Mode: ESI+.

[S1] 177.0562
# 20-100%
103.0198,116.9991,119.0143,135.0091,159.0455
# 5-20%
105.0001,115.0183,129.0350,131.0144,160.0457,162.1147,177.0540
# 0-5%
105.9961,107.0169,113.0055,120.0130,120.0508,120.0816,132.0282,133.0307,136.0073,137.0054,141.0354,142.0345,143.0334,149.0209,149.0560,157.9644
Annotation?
Probably not a sample metabolite as such: aluminium adduct ion, AlC5H12NO4+. Retention time: 18.0 min. Collision energy 11.7.

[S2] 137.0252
# 20-100%
119.0153 [C4H7O2S+ (loss of H2O)],137.0253 [C4H9O3S+ (precursor)]
# 0-5%
107.0598
Best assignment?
Likely formula C4H8O3S ([M+H]+, ion C4H9O3S+). This scan alone may not settle the call. Retention time: 18.0 min. Collision energy 8.5.

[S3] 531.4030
# 20-100%
104.9993 [C3H5O2S+]
# 5-20%
115.0203 [C5H7OS+],119.0841 [C9H11+],121.0613,143.0157 [C6H7O2S+],171.1135
# 0-5%
101.0040,104.1040,111.0897,113.0689,114.1253,117.0668,118.0825,123.1155,155.0799,161.0211,164.0537,167.1056 [C10H15O2+],177.0223,177.1243,184.1064,195.0293,216.1192,266.1066,266.1295,268.1075,277.2104,283.2594
Annotation?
Best ion formula, uncertain: C30H59O5S+. Retention time: 18.0 min. Collision energy 40.

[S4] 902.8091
# 20-100%
107.0839 [C8H11+],109.0998 [C8H13+],123.1161 [C9H15+],135.1148 [C10H15+],137.0452
# 5-20%
110.1059,119.0839 [C9H11+],121.1014,122.1013,125.1331,133.0983,136.0840,147.1138,159.0781 [C11H11O+],164.9335,171.0633 [C8H11O4+],175.1460 [C13H19+],202.1039,209.1168,215.1273,220.1779,222.1467 [C13H20NO2+],320.3254,330.2405 [C21H32NO2+],336.1591,387.3006 [C29H39+],499.2261,599.4911
What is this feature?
Best ion formula, uncertain: C57H108NO6+. Class: Glycerolipids. Retention time: 18.0 min. Collision energy 70.

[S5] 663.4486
# 20-100%
327.0768,383.1352,439.1985 [C26H32O4P+],495.2604 [C30H40O4P+ (loss of C12H24)]
# 5-20%
105.0694 [C8H9+],123.0072,136.0616,143.0825,147.1159 [C11H15+],182.0767,251.0410,264.2636,307.1055 [C16H20O4P+],439.1700
# 0-5%
157.0072,164.9247,215.1438,233.1112,263.0369,314.0220,326.9188,363.1743,383.1055,438.2003,439.4945,445.2049,497.1737,529.1050
Annotation?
Likely Tris(2,4-di-tert-butylphenyl)phosphate, CC(C)(C)c1ccc(OP(=O)(Oc2ccc(C(C)(C)C)cc2C(C)(C)C)Oc2ccc(C(C)(C)C)cc2C(C)(C)C)c(C(C)(C)C)c1 (C42H63O4P, [M+H]+). Class: Organic phosphoric acids and derivatives. This scan alone may not settle the call. Retention time: 18.1 min. Collision energy 51.
Ranked candidates for C42H63O4P [M+H]+: Tris(2,4-di-tert-butylphenyl)phosphate, CC(C)(C)c1ccc(OP(=O)(Oc2ccc(C(C)(C)C)cc2C(C)(C)C)Oc2ccc(C(C)(C)C)cc2C(C)(C)C)c(C(C)(C)C)c1 77%; tris(3,5-ditert-butylphenyl) phosphate, CC(C)(C)c1cc(OP(=O)(Oc2cc(C(C)(C)C)cc(C(C)(C)C)c2)Oc2cc(C(C)(C)C)cc(C(C)(C)C)c2)cc(C(C)(C)C)c1 3%; other 20%

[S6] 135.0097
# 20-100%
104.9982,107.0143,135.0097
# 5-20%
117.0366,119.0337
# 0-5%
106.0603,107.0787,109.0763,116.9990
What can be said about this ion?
Losses from the precursor: H2O to 116.9990, CO to 107.0143, CH2O to 104.9982. Retention time: 18.1 min. Collision energy 8.

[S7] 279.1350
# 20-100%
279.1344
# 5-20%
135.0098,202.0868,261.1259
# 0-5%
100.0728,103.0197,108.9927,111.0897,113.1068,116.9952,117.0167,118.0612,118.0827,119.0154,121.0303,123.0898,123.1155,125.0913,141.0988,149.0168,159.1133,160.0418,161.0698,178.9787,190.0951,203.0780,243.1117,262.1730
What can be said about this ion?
Fragments with one fitting formula: 123.1155 C9H15+, 113.1068 C6H13N2+. Retention time: 18.1 min. Collision energy 20.

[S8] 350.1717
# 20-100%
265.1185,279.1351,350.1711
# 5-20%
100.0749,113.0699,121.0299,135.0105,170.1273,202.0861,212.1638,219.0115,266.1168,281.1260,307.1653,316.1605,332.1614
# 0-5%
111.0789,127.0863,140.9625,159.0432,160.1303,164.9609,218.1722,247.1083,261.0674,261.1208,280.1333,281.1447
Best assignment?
Losses from the precursor: H2O to 332.1614, HNCO to 307.1653. Fragments with one fitting formula: 170.1273 C8H16N3O+, 113.0699 C5H9N2O+, 100.0749 C5H10NO+. Retention time: 18.1 min. Collision energy 26.

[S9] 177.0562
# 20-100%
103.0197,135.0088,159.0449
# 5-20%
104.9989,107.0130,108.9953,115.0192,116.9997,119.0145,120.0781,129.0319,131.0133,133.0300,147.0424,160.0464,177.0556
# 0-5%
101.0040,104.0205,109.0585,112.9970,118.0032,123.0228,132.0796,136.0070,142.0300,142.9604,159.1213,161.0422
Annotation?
Probably not a sample metabolite as such: aluminium adduct ion, AlC5H12NO4+. Retention time: 18.1 min. Collision energy 11.7.

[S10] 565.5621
# 20-100%
282.2761 [C18H36NO+],310.3073 [C20H40NO+]
# 5-20%
281.2923 [C18H37N2+],283.2809
# 0-5%
102.0896,102.9819,111.1152,112.0977,121.0300,157.0957,169.0933,170.1258,183.1068,228.1344,235.0569,238.1041,263.9804,266.1045,280.1145,309.3262,311.3120,327.3298,401.2011
Annotation?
[M+H]+ of C36H72N2O2; probably N-[2-(hexadecanoylamino)ethyl]octadecanamide, CCCCCCCCCCCCCCCCCC(=O)NCCNC(=O)CCCCCCCCCCCCCCC or a near isomer. Retention time: 18.1 min. Collision energy 43.
Ranked candidates for C36H72N2O2 [M+H]+: N-[2-(hexadecanoylamino)ethyl]octadecanamide, CCCCCCCCCCCCCCCCCC(=O)NCCNC(=O)CCCCCCCCCCCCCCC 72%; other 28%

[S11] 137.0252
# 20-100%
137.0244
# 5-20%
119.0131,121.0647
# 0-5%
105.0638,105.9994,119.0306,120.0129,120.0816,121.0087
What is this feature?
Best ion formula, uncertain: C4H9O3S+. This scan alone may not settle the call. Retention time: 18.1 min. Collision energy 8.5.

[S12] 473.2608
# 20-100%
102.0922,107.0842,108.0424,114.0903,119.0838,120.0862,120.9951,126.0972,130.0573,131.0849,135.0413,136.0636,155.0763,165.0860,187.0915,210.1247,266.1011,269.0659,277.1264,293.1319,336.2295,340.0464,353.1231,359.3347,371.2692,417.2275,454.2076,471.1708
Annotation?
Fragments with one fitting formula: 131.0849 C10H11+, 119.0838 C9H11+, 114.0903 C6H12NO+, 107.0842 C8H11+. Retention time: 18.2 min. Collision energy 35.4.

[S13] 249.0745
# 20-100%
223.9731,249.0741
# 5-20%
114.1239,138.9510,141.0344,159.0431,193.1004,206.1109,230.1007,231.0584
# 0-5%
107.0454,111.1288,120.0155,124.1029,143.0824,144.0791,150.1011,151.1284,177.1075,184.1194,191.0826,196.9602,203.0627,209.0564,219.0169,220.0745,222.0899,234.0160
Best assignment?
Fragments with one fitting formula: 144.0791 C10H10N+. Retention time: 18.2 min. Collision energy 17.

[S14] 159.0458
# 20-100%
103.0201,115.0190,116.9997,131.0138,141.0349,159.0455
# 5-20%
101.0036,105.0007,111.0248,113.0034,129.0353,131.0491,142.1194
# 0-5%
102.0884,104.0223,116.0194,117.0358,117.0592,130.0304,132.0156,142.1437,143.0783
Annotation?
Losses from the precursor: H2O to 141.0349, C2H4 to 131.0138, C3H6 to 116.9997, C2H6O to 113.0034. Retention time: 18.2 min. Collision energy 10.

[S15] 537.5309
# 20-100%
282.2765 [C18H36NO+]
# 5-20%
281.2914,283.2806
# 0-5%
107.0832,117.0893,155.0803,169.1286,239.1091,270.1601,335.1643
Identity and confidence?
Tentatively N-[2-(hexadecanoylamino)ethyl]hexadecanamide, CCCCCCCCCCCCCCCC(=O)NCCNC(=O)CCCCCCCCCCCCCCC or a related isomer (C34H68N2O2, [M+H]+). Class: Fatty Acyls. Retention time: 18.2 min. Collision energy 41.
Ranked candidates for C34H68N2O2 [M+H]+: N-[2-(hexadecanoylamino)ethyl]hexadecanamide, CCCCCCCCCCCCCCCC(=O)NCCNC(=O)CCCCCCCCCCCCCCC 66%; other 34%

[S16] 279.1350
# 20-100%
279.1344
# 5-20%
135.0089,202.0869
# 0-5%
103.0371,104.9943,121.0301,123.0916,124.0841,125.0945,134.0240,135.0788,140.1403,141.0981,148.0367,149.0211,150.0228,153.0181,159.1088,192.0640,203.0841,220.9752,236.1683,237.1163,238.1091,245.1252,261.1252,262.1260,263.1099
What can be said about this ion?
Losses from the precursor: H2O to 261.1252. Fragments with one fitting formula: 135.0788 C9H11O+. Retention time: 18.2 min. Collision energy 20.

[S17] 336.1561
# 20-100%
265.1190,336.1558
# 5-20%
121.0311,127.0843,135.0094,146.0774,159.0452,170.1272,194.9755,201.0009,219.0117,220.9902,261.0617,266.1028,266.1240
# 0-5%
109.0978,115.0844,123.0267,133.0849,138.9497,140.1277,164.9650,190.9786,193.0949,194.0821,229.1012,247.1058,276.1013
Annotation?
Fragments with one fitting formula: 170.1272 C8H16N3O+, 133.0849 C6H13O3+. Retention time: 18.3 min. Collision energy 24.

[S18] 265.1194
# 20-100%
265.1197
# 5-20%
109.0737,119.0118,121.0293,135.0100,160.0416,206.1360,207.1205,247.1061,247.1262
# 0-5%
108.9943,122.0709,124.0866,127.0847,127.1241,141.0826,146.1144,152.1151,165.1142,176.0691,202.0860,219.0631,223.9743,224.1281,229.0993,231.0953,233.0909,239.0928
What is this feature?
Best ion formula, uncertain: C10H21N2O4S+. This ion alone may not settle the call. Retention time: 18.3 min. Collision energy 19.

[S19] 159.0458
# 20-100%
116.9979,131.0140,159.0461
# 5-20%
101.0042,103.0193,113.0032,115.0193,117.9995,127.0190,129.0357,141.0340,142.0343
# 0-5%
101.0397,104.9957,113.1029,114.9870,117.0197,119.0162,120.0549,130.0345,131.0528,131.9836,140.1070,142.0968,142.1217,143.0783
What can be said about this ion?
Losses from the precursor: H2O to 141.0340, C2H4 to 131.0140, C3H6 to 116.9979, C2H6O to 113.0032. Retention time: 18.3 min. Collision energy 10.

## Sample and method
Sample origin: Homo sapiens
Acquired on: Agilent 6550 QTOF
Material: follicular fluid
Method: HILIC positive mode
This injection: sample source: Follicular fluid; fertility status: Control
Title: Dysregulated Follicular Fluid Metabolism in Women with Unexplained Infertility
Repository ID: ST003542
